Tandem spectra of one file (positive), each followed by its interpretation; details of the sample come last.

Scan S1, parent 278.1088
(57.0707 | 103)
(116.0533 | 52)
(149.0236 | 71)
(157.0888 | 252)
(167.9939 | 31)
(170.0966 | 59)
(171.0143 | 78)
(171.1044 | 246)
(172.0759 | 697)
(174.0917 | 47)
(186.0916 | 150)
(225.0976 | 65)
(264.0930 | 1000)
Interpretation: Small ions: 57.0707 C4H9+. It comes off at 1629 s.

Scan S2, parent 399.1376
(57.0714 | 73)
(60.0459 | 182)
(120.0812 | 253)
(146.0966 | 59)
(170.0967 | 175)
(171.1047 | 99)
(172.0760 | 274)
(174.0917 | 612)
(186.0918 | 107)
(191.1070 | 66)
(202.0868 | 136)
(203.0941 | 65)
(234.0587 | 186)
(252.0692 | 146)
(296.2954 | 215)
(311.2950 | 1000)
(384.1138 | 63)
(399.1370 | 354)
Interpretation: Ion formula C21H23N2O4S+; adduct and structure open. (p = 0.99). It comes off at 1629 s.
Peak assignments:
  399.1370: C21H23N2O4S+ precursor
  234.0587: C12H12NO2S+
  202.0868: C12H12NO2+
  191.1070: C12H15O2+
  186.0918: C12H12NO+
  172.0760: C11H10NO+
  146.0966: C10H12N+
  120.0812: C8H10N+

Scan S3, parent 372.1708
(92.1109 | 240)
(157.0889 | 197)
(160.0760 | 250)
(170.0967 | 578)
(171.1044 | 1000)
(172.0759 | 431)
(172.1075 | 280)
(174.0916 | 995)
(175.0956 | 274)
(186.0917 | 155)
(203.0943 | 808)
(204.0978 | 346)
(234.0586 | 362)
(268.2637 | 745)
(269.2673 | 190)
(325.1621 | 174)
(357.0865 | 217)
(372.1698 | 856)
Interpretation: Not annotated. It comes off at 1631 s.

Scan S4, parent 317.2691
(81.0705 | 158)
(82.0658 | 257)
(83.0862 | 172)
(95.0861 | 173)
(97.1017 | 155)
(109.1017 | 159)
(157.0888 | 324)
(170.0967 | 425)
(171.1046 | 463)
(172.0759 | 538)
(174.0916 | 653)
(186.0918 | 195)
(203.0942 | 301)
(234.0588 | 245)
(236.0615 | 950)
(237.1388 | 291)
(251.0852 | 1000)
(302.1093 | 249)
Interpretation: Tentative composition C18H37O4+. This ion alone may not settle the call. It comes off at 1627 s.

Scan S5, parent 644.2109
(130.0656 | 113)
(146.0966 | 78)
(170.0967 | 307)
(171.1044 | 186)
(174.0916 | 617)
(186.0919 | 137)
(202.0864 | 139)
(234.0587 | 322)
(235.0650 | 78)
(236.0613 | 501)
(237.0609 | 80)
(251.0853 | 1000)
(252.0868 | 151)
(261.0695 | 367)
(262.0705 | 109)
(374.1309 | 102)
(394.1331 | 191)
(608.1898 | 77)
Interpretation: Small ions: 146.0966 C10H12N+, 130.0656 C9H8N+. It comes off at 1627 s.

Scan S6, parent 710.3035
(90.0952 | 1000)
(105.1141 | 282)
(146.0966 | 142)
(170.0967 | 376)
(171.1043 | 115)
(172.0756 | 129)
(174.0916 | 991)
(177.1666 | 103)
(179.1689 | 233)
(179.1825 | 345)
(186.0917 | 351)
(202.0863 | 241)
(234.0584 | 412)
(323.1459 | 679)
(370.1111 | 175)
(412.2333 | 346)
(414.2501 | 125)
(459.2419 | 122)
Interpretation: Small ions: 146.0966 C10H12N+, 105.1141 C3H13N4+. It comes off at 1631 s.

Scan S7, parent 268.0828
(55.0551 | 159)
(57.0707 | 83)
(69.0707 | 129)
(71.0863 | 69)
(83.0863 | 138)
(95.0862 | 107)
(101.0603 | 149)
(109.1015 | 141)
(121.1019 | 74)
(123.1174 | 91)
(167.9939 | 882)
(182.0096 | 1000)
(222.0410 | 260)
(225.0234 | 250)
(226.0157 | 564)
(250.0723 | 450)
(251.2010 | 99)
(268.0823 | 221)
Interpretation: Mass differences fit H2O to 250.0723, C2H6O to 222.0410. Small ions: 109.1015 C8H13+, 101.0603 C5H9O2+, 95.0862 C7H11+, 83.0863 C6H11+, 71.0863 C5H11+, 69.0707 C5H9+, 57.0707 C4H9+, 55.0551 C4H7+. It comes off at 1627 s.

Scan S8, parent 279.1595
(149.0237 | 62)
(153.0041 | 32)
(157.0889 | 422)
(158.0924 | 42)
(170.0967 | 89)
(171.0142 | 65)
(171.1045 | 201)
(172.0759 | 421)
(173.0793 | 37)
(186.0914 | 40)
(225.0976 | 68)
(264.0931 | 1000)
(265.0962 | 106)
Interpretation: C16H23O4+; most likely C16H22O4 as [M+H]+. No structure assigned. It comes off at 1631 s.

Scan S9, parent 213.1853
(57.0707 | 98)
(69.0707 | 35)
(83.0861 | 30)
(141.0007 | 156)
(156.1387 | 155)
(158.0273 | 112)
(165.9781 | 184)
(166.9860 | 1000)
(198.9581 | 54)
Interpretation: Tentative composition C13H25O2+. The call may need more than this one scan. Much of the strong signal is not assigned to this ion. It comes off at 1630 s.

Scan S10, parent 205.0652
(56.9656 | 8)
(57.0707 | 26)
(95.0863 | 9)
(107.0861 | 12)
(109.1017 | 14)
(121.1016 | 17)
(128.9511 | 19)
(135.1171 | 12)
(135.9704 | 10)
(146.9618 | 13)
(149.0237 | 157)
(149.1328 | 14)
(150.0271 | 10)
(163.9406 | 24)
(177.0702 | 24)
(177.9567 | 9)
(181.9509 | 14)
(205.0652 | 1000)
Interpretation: Mass differences fit CO to 177.0702. Small ions: 95.0863 C7H11+, 57.0707 C4H9+. It comes off at 1629 s.

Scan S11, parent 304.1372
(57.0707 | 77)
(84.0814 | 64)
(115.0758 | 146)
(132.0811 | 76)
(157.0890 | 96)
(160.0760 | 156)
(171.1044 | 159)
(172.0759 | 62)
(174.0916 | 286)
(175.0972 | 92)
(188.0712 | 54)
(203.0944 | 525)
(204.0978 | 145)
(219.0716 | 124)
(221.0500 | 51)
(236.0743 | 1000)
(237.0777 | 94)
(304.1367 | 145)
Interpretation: Tentative composition C17H22NO2S+. (p = 0.55). It comes off at 1631 s.
Peak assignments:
  304.1367: C17H22NO2S+ precursor
  236.0743: C12H14NO2S+
  219.0716: C12H13NOS+•
  203.0944: C12H13NO2+•
  188.0712: C11H10NO2+
  172.0759: C11H10NO+
  160.0760: C10H10NO+
  132.0811: C9H10N+
  115.0758: C6H11O2+
  84.0814: C5H10N+
  57.0707: C4H9+

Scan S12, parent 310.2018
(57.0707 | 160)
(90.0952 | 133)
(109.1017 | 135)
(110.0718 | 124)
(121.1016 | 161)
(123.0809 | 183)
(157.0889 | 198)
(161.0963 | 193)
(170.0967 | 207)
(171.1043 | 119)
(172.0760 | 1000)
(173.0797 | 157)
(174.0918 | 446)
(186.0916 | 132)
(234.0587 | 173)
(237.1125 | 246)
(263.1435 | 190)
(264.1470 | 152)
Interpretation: Tentative composition C17H28NO4+. It comes off at 1628 s.

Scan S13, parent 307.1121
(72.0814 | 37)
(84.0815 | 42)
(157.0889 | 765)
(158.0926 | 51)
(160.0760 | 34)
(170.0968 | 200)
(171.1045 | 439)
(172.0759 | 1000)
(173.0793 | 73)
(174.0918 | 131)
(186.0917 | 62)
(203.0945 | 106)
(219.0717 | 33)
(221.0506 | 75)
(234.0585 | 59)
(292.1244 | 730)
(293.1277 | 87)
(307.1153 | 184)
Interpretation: Tentative composition C15H19N2O3S+. (p = 0.75). It comes off at 1632 s.
Peak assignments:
  307.1153: C15H19N2O3S+ precursor
  203.0945: C12H13NO2+•
  186.0917: C12H12NO+
  172.0759: C11H10NO+
  157.0889: C11H11N+•
  84.0815: C5H10N+

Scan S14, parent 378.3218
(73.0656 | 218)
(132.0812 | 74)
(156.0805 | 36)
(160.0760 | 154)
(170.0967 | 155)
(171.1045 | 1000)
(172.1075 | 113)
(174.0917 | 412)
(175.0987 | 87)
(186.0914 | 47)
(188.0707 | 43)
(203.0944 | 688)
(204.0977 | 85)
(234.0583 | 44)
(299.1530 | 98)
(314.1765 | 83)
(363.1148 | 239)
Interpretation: Tentative composition C20H44NO5+. This ion alone may not settle the call. It comes off at 1631 s.

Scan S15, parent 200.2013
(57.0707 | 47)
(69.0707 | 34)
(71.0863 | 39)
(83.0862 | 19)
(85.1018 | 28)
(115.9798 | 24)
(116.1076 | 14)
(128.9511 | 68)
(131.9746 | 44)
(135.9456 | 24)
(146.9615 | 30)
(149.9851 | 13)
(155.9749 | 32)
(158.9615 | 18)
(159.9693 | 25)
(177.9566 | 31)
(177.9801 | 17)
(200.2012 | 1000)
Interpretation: Tentative composition C12H26NO+. It comes off at 1630 s.

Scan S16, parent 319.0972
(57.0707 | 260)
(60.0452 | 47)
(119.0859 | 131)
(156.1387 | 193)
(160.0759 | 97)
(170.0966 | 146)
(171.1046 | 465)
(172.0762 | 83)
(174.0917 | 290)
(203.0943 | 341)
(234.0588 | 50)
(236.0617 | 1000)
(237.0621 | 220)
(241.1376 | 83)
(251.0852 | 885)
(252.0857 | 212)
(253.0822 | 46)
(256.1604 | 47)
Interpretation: Small ions: 119.0859 C9H11+, 57.0707 C4H9+. It comes off at 1627 s.

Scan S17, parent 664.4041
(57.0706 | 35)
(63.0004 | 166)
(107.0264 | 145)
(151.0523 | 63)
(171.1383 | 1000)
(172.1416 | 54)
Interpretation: Formula candidates: C29H63NO13P+, score 0.31. It comes off at 1628 s.

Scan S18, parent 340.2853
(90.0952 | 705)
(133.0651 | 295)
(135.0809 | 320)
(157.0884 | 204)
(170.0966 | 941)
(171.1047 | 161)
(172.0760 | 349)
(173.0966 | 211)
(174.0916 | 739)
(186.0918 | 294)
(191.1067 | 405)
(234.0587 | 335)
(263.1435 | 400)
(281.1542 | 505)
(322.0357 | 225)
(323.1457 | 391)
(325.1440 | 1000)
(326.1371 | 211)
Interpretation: Tentative composition C20H38NO3+. It comes off at 1628 s.

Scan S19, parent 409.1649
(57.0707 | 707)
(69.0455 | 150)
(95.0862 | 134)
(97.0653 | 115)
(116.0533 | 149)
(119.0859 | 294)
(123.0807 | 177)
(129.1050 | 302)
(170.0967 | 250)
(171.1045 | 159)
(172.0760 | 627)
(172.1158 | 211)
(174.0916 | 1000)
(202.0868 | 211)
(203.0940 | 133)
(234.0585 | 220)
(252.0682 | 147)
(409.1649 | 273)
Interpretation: Small ions: 119.0859 C9H11+, 97.0653 C6H9O+, 95.0862 C7H11+, 69.0455 C3H5N2+, 57.0707 C4H9+. Formula candidates: C16H29N2O8S+, score 0.16. It comes off at 1630 s.

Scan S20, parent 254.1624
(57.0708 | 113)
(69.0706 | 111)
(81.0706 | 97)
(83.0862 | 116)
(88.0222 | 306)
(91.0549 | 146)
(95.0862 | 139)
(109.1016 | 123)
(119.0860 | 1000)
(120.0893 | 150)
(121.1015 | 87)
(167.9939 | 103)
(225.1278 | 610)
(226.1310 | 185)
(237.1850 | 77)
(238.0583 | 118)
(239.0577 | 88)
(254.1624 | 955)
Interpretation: Tentative composition C18H21O+. What was isolated is the M+1 isotope of that ion. (p = 0.78). It comes off at 1630 s.

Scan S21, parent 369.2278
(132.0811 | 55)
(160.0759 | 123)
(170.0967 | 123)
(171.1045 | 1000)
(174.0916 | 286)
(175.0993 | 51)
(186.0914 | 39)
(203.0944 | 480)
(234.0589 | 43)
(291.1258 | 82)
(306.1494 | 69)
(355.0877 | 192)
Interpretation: Small ions: 132.0811 C9H10N+. It comes off at 1629 s.

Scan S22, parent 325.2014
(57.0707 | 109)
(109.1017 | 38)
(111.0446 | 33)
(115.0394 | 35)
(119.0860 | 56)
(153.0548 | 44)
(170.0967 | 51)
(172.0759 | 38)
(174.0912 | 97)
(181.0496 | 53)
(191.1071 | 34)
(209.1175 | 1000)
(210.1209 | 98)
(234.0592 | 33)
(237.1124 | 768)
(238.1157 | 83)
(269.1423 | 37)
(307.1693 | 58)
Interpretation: C18H29O5+; most likely C18H28O5 as [M+H]+. No structure assigned. (p = 0.79). It comes off at 1629 s.
Peak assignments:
  237.1124: C13H17O4+
  209.1175: C12H17O3+
  181.0496: C9H9O4+
  153.0548: C8H9O3+
  119.0860: C9H11+
  57.0707: C4H9+

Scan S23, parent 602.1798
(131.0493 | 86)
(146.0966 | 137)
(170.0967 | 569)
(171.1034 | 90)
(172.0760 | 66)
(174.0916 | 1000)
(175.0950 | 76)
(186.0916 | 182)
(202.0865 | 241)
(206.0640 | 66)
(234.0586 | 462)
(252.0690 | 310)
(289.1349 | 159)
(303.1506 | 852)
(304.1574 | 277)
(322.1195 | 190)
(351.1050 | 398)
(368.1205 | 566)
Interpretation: Small ions: 146.0966 C10H12N+. It comes off at 1632 s.

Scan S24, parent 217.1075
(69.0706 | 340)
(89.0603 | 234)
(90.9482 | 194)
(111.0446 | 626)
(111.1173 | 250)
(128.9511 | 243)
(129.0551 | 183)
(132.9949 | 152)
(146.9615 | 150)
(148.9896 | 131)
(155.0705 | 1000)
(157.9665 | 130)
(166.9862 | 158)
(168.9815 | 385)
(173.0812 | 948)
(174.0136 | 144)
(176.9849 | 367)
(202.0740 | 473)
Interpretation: Formula candidates: C10H17O5+, score 0.80. If right, neutral C10H16O5, [M+H]+. Under C10H17O5+: assigned ions: 173.0812 C8H13O4+, 155.0705 C8H11O3+, 129.0551 C6H9O3+, 111.1173 C8H15+, 111.0446 C6H7O2+, 89.0603 C4H9O2+, 69.0706 C5H9+. It comes off at 1632 s.

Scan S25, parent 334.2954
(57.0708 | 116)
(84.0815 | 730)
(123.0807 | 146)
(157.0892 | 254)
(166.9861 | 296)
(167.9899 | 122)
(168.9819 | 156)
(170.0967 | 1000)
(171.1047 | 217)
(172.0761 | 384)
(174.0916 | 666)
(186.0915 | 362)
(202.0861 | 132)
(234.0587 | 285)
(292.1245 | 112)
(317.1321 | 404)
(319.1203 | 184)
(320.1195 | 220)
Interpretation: Tentative composition C18H40NO4+. It comes off at 1628 s.

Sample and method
Source given for the study: environmental samples
Sample metadata: method: amino acid targeted analysis; material: fracking fluid
Data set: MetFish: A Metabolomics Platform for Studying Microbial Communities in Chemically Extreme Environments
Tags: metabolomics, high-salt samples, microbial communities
